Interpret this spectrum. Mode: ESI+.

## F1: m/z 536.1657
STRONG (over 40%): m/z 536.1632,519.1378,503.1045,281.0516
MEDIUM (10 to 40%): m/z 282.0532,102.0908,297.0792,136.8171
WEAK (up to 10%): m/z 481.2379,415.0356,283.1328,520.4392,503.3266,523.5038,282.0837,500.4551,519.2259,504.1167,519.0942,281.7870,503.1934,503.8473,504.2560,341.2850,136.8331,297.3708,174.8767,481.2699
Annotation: Reads as siloxane background ion. This scan alone may not settle the call. Estimated probability 0.93. Eluted at 7.8 min.

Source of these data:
Sample origin: Thapsia garganica
Preparation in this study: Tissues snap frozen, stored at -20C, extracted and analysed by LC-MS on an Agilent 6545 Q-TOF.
Study: Thapsia Chemical Defense
MassIVE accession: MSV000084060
